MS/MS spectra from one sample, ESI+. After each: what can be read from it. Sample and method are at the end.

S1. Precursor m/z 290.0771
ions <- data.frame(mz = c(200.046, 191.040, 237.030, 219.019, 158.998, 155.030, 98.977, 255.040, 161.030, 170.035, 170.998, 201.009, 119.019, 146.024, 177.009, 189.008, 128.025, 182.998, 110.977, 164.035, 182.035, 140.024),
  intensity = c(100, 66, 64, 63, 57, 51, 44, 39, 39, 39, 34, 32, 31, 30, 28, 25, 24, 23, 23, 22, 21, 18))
Precursor loses H2O + NH3 to 255.040, C6H10O5 to 128.025. No formula scored well. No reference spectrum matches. It comes off at 14 s.

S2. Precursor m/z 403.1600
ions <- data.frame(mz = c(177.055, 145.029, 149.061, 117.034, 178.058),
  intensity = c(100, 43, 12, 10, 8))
Tentative composition C18H27O10+. Another ion of the same compound would help confirm this. Estimated probability 0.57. It comes off at 183 s.
Peak assignments: 117.034 C8H5O+; 145.029 C9H5O2+; 149.061 C9H9O2+; 177.055 C10H9O3+

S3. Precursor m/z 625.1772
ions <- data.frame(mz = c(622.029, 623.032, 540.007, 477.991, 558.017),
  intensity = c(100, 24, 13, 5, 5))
The ion is C28H33O16+. Some main peaks are unassigned, so the spectrum may be mixed. It comes off at 210 s.

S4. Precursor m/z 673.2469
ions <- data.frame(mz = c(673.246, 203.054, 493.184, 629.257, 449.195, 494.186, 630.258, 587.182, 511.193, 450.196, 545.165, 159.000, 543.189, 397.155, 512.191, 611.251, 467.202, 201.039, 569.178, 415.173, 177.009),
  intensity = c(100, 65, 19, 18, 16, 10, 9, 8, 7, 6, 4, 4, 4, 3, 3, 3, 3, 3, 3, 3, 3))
Tentatively CC1(C)OC2CC(=O)OCC23C1CC(=O)C1(C)C3CCC(C)(C(OC2OC(CO)C(O)C(O)C2O)c2ccoc2)C12OC2C(=O)O or a related isomer (C32H42O14, [M+Na]+). Likely class: Prenol lipids. Estimated probability 0.55. It comes off at 226 s.
Peak assignments: 201.039 C6H10NaO6+; 203.054 C6H12NaO6+; 397.155 C19H25O9+; 415.173 C21H28NaO7+; 493.184 C26H30NaO8+; 511.193 C26H32NaO9+; 611.251 C31H40NaO11+ (CH2O3 lost); 629.257 C31H42NaO12+ (CO2 lost); 673.246 C32H42NaO14+ (precursor)
Possible structures for C32H42O14 [M+Na]+ (probability): CC1(C)OC2CC(=O)OCC23C1CC(=O)C1(C)C3CCC(C)(C(OC2OC(CO)C(O)C(O)C2O)c2ccoc2)C12OC2C(=O)O: 55%; Ichangin 4-glucoside, CC(C)(O)C1CC(=O)C2(C)C(CCC3(C)C(c4ccoc4)OC(=O)C4OC432)C12COC(=O)CC2OC1OC(CO)C(O)C(O)C1O: 5%; other: 40%

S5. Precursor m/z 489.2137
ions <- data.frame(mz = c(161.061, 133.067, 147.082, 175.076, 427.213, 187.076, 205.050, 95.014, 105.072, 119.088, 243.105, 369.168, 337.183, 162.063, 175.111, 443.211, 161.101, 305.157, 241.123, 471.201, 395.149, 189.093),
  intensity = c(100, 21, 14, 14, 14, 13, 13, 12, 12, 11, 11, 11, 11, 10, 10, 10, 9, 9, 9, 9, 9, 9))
Ion C26H33O9+, likely [M+H]+ of C26H32O9; structure open. Estimated probability 0.73. It comes off at 232 s.
Peak assignments: 95.014 C5H3O2+; 105.072 C8H9+; 133.067 C9H9O+; 147.082 C10H11O+; 161.061 C10H9O2+; 175.076 C11H11O2+; 175.111 C12H15O+; 187.076 C12H11O2+; 189.093 C12H13O2+; 205.050 C11H9O4+; 241.123 C16H17O2+; 243.105 C15H15O3+; 305.157 C21H21O2+; 337.183 C22H25O3+; 395.149 C23H23O6+ (C3H10O3 lost); 427.213 C25H31O6+ (CH2O3 lost); 443.211 C25H31O7+ (CH2O2 lost); 471.201 C26H31O8+ (H2O lost)
Possible structures for C26H32O9 [M+H]+ (probability): isolimonoic acid, CC1(C)OCC2(C(O)CC(=O)O)C1CC(=O)C1(C)C2CCC2(C)C(c3ccoc3)OC(=O)C3OC321: 8%; Ichangin, CC(C)(O)C1CC(=O)C2(C)C(CCC3(C)C(c4ccoc4)OC(=O)C4OC432)C12COC(=O)CC2O: 6%; Limonoate A-ring-lactone, CC1(C)OC2CC(=O)OCC23C1CC(=O)C1(C)C3CCC(C)(C(O)c2ccoc2)C12OC2C(=O)O: 5%; other: 81%

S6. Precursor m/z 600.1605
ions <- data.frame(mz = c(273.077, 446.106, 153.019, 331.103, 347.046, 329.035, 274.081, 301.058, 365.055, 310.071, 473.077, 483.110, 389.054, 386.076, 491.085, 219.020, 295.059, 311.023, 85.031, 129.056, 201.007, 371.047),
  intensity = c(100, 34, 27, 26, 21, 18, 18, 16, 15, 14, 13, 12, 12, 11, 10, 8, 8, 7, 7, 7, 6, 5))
Formula candidates: C25H30NO16+, score 0.36. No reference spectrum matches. It comes off at 235 s.

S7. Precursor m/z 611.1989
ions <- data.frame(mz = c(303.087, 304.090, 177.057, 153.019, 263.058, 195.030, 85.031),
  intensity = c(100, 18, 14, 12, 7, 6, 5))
Tentatively Hesperidin, COc1ccc(C2CC(=O)c3c(O)cc(OC4OC(COC5OC(C)C(O)C(O)C5O)C(O)C(O)C4O)cc3O2)cc1O or a related isomer (C28H34O15, [M+H]+). Likely class: Flavonoids. Estimated probability 0.52. It comes off at 241 s.
Peak assignments: 153.019 C7H5O4+; 177.057 C10H9O3+; 195.030 C9H7O5+; 263.058 C13H11O6+; 303.087 C16H15O6+
Possible structures for C28H34O15 [M+H]+ (probability): Hesperidin, COc1ccc(C2CC(=O)c3c(O)cc(OC4OC(COC5OC(C)C(O)C(O)C5O)C(O)C(O)C4O)cc3O2)cc1O: 52%; Neohesperidin, COc1ccc(C2CC(=O)c3c(O)cc(OC4OC(CO)C(O)C(O)C4OC4OC(C)C(O)C(O)C4O)cc3O2)cc1O: 15%; other: 33%

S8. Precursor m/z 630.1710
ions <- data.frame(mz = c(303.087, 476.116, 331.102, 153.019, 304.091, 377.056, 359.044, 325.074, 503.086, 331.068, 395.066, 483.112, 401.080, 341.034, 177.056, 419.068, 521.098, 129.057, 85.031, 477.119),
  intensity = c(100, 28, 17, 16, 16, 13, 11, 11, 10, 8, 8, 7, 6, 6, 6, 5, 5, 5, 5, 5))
Formula candidates: C26H32NO17+, score 0.34. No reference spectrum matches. It comes off at 245 s.

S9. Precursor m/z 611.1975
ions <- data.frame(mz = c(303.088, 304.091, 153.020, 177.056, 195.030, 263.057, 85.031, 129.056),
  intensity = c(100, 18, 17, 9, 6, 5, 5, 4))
Tentatively Hesperidin, COc1ccc(C2CC(=O)c3c(O)cc(OC4OC(COC5OC(C)C(O)C(O)C5O)C(O)C(O)C4O)cc3O2)cc1O or a related isomer (C28H34O15, [M+H]+). Likely class: Flavonoids. Estimated probability 0.52. It comes off at 245 s.
Peak assignments: 85.031 C4H5O2+; 129.056 C6H9O3+; 153.020 C7H5O4+; 177.056 C10H9O3+; 195.030 C9H7O5+; 263.057 C13H11O6+; 303.088 C16H15O6+
Possible structures for C28H34O15 [M+H]+ (probability): Hesperidin, COc1ccc(C2CC(=O)c3c(O)cc(OC4OC(COC5OC(C)C(O)C(O)C5O)C(O)C(O)C4O)cc3O2)cc1O: 52%; Neohesperidin, COc1ccc(C2CC(=O)c3c(O)cc(OC4OC(CO)C(O)C(O)C4OC4OC(C)C(O)C(O)C4O)cc3O2)cc1O: 15%; other: 33%

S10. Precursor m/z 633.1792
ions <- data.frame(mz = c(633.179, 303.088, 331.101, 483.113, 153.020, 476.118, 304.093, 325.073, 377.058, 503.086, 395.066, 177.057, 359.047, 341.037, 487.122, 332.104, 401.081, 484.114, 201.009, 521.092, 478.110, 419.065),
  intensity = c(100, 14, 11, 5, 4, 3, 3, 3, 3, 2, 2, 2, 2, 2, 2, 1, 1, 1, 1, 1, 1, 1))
Likely Hesperidin, COc1ccc(C2CC(=O)c3c(O)cc(OC4OC(COC5OC(C)C(O)C(O)C5O)C(O)C(O)C4O)cc3O2)cc1O or a close isomer (C28H34O15, [M+Na]+). Likely class: Flavonoids. Estimated probability 0.88. It comes off at 248 s.
Peak assignments: 153.020 C7H5O4+; 177.057 C10H9O3+; 395.066 C17H15O11+; 487.122 C22H24NaO11+; 503.086 C21H20NaO13+; 633.179 C28H34NaO15+ (precursor)
Possible structures for C28H34O15 [M+Na]+ (probability): Hesperidin, COc1ccc(C2CC(=O)c3c(O)cc(OC4OC(COC5OC(C)C(O)C(O)C5O)C(O)C(O)C4O)cc3O2)cc1O: 30%; Neohesperidin, COc1ccc(C2CC(=O)c3c(O)cc(OC4OC(CO)C(O)C(O)C4OC4OC(C)C(O)C(O)C4O)cc3O2)cc1O: 10%; COc1cc(C2CC(=O)c3c(O)cc(OC4OC(CO)C(O)C(O)C4OC4OC(C)C(O)C(O)C4O)cc3O2)ccc1O: 4%; other: 56%

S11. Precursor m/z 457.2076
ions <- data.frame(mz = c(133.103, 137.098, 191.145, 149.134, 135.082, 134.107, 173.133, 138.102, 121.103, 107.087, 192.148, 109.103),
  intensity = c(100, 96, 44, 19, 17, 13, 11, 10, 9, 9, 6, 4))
The ion is C22H33O10+. This scan alone may not settle the call. Estimated probability 0.92. It comes off at 260 s.
Peak assignments: 107.087 C8H11+; 109.103 C8H13+; 121.103 C9H13+; 133.103 C10H13+; 135.082 C9H11O+; 137.098 C9H13O+; 149.134 C11H17+; 173.133 C13H17+; 191.145 C13H19O+

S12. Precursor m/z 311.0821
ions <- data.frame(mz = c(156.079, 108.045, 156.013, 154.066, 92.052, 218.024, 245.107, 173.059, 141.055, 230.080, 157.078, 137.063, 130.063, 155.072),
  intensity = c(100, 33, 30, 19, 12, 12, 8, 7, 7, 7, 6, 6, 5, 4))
[M+H]+ of C12H14N4O4S, probably Sulfadimethoxine, COc1cc(NS(=O)(=O)c2ccc(N)cc2)nc(OC)n1. Likely class: Benzene and substituted derivatives. Estimated probability 0.78. It comes off at 263 s.
Peak assignments: 108.045 C6H6NO+; 130.063 C4H8N3O2+; 141.055 C7H9O3+; 155.072 C8H11O3+; 156.013 C6H6NO2S+ (*S(=O)(=O)c1ccc(N)cc1); 156.079 C6H10N3O2+ (*Nc1cc(OC)nc(OC)n1); 157.078 C10H9N2+; 173.059 C6H9N2O4+; 218.024 C6H8N3O4S+ (*S(=O)(=O)Nc1cc(OC)nc(OC)n1); 245.107 C12H13N4O2+ (H2O2S lost)
Possible structures for C12H14N4O4S [M+H]+ (probability): Sulfadimethoxine, COc1cc(NS(=O)(=O)c2ccc(N)cc2)nc(OC)n1: 78%; sulphamoprine, COc1cc(OC)nc(NS(=O)(=O)c2ccc(N)cc2)n1: 9%; Sulfadoxine, COc1ncnc(NS(=O)(=O)c2ccc(N)cc2)c1OC: 5%; other: 8%

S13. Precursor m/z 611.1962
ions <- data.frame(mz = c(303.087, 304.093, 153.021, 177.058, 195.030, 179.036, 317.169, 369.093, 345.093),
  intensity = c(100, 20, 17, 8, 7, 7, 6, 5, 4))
Tentatively Hesperidin, COc1ccc(C2CC(=O)c3c(O)cc(OC4OC(COC5OC(C)C(O)C(O)C5O)C(O)C(O)C4O)cc3O2)cc1O or a related isomer (C28H34O15, [M+H]+). Estimated probability 0.51. It comes off at 278 s.
Peak assignments: 153.021 C7H5O4+; 179.036 C9H7O4+; 195.030 C9H7O5+; 303.087 C16H15O6+; 369.093 C9H21O15+
Possible structures for C28H34O15 [M+H]+ (probability): Hesperidin, COc1ccc(C2CC(=O)c3c(O)cc(OC4OC(COC5OC(C)C(O)C(O)C5O)C(O)C(O)C4O)cc3O2)cc1O: 51%; Neohesperidin, COc1ccc(C2CC(=O)c3c(O)cc(OC4OC(CO)C(O)C(O)C4OC4OC(C)C(O)C(O)C4O)cc3O2)cc1O: 15%; other: 34%

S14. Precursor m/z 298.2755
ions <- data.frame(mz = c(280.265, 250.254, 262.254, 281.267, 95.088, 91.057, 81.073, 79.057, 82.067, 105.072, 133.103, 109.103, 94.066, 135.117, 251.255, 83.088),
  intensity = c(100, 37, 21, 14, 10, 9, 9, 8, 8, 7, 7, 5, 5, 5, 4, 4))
Ion C18H36NO2+, likely [M+H]+ of C18H35NO2; structure open. Estimated probability 0.99. It comes off at 379 s.
Peak assignments: 82.067 C5H8N+; 91.057 C7H7+; 94.066 C6H8N+; 95.088 C7H11+; 105.072 C8H9+; 109.103 C8H13+; 133.103 C10H13+; 135.117 C10H15+; 250.254 C17H32N+ (CH4O2 lost); 262.254 C18H32N+ (2 H2O lost); 280.265 C18H34NO+ (H2O lost)

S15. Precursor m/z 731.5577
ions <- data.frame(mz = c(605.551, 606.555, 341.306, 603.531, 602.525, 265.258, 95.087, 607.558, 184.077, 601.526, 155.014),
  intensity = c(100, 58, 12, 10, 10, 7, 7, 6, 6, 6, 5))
Likely CCCCCCCCC=CCCCCCCCC(=O)OC(COC(=O)CCCCCCCCCCCCCCCCC)COP(=O)(O)OCC or a close isomer (C41H79O8P, [M+H]+). Estimated probability 0.79. It comes off at 560 s.
Peak assignments: 95.087 C7H11+; 341.306 C21H41O3+; 601.526 C39H69O4+
Possible structures for C41H79O8P [M+H]+ (probability): CCCCCCCCC=CCCCCCCCC(=O)OC(COC(=O)CCCCCCCCCCCCCCCCC)COP(=O)(O)OCC: 33%; CCCCCCCCCCC=CCCCCCCCCCCCC(=O)OC(COC(=O)CCCCCCCCCCC)COP(=O)(O)OCC: 4%; other: 63%

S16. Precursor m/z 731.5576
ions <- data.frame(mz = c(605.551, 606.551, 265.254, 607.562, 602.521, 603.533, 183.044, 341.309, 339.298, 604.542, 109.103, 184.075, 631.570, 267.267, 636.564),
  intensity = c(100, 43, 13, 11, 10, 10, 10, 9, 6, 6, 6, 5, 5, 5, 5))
Likely CCCCCCCCC=CCCCCCCCC(=O)OC(COC(=O)CCCCCCCCCCCCCCCCC)COP(=O)(O)OCC or a close isomer (C41H79O8P, [M+H]+). Estimated probability 0.79. It comes off at 565 s.
Peak assignments: 109.103 C8H13+; 265.254 C18H33O+; 341.309 C21H41O3+; 631.570 C41H75O4+ (H5O4P lost)
Possible structures for C41H79O8P [M+H]+ (probability): CCCCCCCCC=CCCCCCCCC(=O)OC(COC(=O)CCCCCCCCCCCCCCCCC)COP(=O)(O)OCC: 34%; CCCCCCCCCCC=CCCCCCCCCCCCC(=O)OC(COC(=O)CCCCCCCCCCC)COP(=O)(O)OCC: 4%; other: 62%

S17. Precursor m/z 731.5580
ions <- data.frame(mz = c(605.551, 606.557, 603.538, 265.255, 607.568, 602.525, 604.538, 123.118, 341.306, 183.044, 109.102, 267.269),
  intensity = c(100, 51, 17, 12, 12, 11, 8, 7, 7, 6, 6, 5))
Likely CCCCCCCCC=CCCCCCCCC(=O)OC(COC(=O)CCCCCCCCCCCCCCCCC)COP(=O)(O)OCC or a close isomer (C41H79O8P, [M+H]+). Estimated probability 0.79. It comes off at 597 s.
Peak assignments: 109.102 C8H13+; 123.118 C9H15+; 265.255 C18H33O+; 267.269 C18H35O+; 341.306 C21H41O3+; 603.538 C39H71O4+
Possible structures for C41H79O8P [M+H]+ (probability): CCCCCCCCC=CCCCCCCCC(=O)OC(COC(=O)CCCCCCCCCCCCCCCCC)COP(=O)(O)OCC: 28%; CCCCCCCCCCC=CCCCCCCCCCCCC(=O)OC(COC(=O)CCCCCCCCCCC)COP(=O)(O)OCC: 4%; other: 68%

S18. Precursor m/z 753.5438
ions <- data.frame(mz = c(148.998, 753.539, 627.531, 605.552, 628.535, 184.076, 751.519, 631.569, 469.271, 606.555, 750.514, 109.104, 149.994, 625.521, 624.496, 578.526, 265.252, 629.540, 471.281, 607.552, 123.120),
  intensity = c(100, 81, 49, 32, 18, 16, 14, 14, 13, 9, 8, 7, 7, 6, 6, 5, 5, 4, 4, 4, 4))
Ion C41H79NaO8P+, likely [M+Na]+ of C41H79O8P; structure open. Estimated probability 0.92. It comes off at 600 s.
Peak assignments: 148.998 C2H7NaO4P+; 469.271 C23H43NaO6P+; 631.569 C39H76NaO4+; 753.539 C41H79NaO8P+ (precursor)
Possible structures for C41H79O8P [M+Na]+ (probability): CCCCCCCCC=CCCCCCCCC(=O)OC(COC(=O)CCCCCCCCCCCCCCCCC)COP(=O)(O)OCC: 30%; CCCCCCCCC=CCCCCCCCC(=O)OC(COC(=O)CCCCCCCCCCCCCCCCC)COP(=O)(OC)OC (in silico): 4%; CCCCCCCCC=CCCCCCCCCCC(=O)OC(COC(=O)CCCCCCCCCCCCCCC)COP(=O)(O)OCC: 4%; CCCCC=CCCCCCCCC(=O)OC(COC(=O)CCCCCCCCCCCCCCCCCCCCC)COP(=O)(O)OCC: 4%; other: 58%

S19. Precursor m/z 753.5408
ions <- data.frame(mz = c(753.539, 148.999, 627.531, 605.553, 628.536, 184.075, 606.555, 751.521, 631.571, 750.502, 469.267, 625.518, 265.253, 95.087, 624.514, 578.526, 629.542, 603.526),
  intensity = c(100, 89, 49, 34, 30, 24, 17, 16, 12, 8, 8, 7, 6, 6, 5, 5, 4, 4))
Ion C41H79NaO8P+, likely [M+Na]+ of C41H79O8P; structure open. Estimated probability 0.92. It comes off at 602 s.
Peak assignments: 95.087 C7H11+; 148.999 C2H7NaO4P+; 631.571 C39H76NaO4+; 753.539 C41H79NaO8P+ (precursor)
Possible structures for C41H79O8P [M+Na]+ (probability): CCCCCCCCC=CCCCCCCCC(=O)OC(COC(=O)CCCCCCCCCCCCCCCCC)COP(=O)(O)OCC: 30%; CCCCCCCCC=CCCCCCCCC(=O)OC(COC(=O)CCCCCCCCCCCCCCCCC)COP(=O)(OC)OC (in silico): 4%; CCCCCCCCC=CCCCCCCCCCC(=O)OC(COC(=O)CCCCCCCCCCCCCCC)COP(=O)(O)OCC: 4%; CCCCC=CCCCCCCCC(=O)OC(COC(=O)CCCCCCCCCCCCCCCCCCCCC)COP(=O)(O)OCC: 4%; other: 58%

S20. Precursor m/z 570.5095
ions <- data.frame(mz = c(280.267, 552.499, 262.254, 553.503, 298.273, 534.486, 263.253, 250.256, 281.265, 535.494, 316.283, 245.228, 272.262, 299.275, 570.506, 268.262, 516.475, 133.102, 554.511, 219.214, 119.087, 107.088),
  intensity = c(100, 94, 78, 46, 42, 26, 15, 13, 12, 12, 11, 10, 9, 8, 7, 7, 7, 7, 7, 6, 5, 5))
Ion C34H68NO5+, likely [M+H]+ of C34H67NO5; structure open. Estimated probability 0.99. It comes off at 615 s.
Peak assignments: 107.088 C8H11+; 119.087 C9H11+; 133.102 C10H13+; 219.214 C16H27+; 245.228 C18H29+; 250.256 C17H32N+; 262.254 C18H32N+; 272.262 C16H34NO2+; 280.267 C18H34NO+; 298.273 C18H36NO2+; 552.499 C34H66NO4+ (H2O lost)

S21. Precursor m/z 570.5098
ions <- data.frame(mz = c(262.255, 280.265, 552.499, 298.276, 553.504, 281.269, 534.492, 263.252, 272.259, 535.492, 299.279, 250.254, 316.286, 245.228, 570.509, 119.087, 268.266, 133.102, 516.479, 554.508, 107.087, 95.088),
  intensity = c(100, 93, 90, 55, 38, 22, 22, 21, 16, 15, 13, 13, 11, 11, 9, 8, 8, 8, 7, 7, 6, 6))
Ion C34H68NO5+, likely [M+H]+ of C34H67NO5; structure open. Estimated probability 0.99. It comes off at 616 s.
Peak assignments: 95.088 C7H11+; 107.087 C8H11+; 119.087 C9H11+; 133.102 C10H13+; 245.228 C18H29+; 250.254 C17H32N+; 262.255 C18H32N+; 268.266 C17H34NO+; 272.259 C16H34NO2+; 280.265 C18H34NO+; 298.276 C18H36NO2+; 316.286 C18H38NO3+; 516.479 C34H62NO2+ (3 H2O lost); 534.492 C34H64NO3+ (2 H2O lost); 552.499 C34H66NO4+ (H2O lost); 570.509 C34H68NO5+ (precursor)

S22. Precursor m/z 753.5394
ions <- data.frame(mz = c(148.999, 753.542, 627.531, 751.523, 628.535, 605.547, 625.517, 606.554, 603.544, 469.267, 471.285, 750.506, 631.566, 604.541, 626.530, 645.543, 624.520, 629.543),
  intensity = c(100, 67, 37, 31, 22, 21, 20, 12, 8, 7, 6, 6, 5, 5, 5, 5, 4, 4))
Ion C41H79NaO8P+, likely [M+Na]+ of C41H79O8P; structure open. Estimated probability 0.94. It comes off at 633 s.
Peak assignments: 148.999 C2H7NaO4P+; 471.285 C23H45NaO6P+; 603.544 C39H71O4+; 753.542 C41H79NaO8P+ (precursor)
Possible structures for C41H79O8P [M+Na]+ (probability): CCCCCCCCC=CCCCCCCCC(=O)OC(COC(=O)CCCCCCCCCCCCCCCCC)COP(=O)(O)OCC: 30%; CCCCCCCCC=CCCCCCCCC(=O)OC(COC(=O)CCCCCCCCCCCCCCCCC)COP(=O)(OC)OC (in silico): 4%; CCCCCCCCC=CCCCCCCCCCC(=O)OC(COC(=O)CCCCCCCCCCCCCCC)COP(=O)(O)OCC: 4%; CCCCC=CCCCCCCCC(=O)OC(COC(=O)CCCCCCCCCCCCCCCCCCCCC)COP(=O)(O)OCC: 4%; other: 58%

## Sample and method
Source given for the study: food metagenome
Mass spectrometer: maXis
This injection: extract: ethanol-water; material: food; method: C18 reverse phase, positive ESI, maXis Impact HD
Project: GFOP - Food - Plate1-26;28
Keywords: Food, Global FoodOmics, GFOP, Beverage
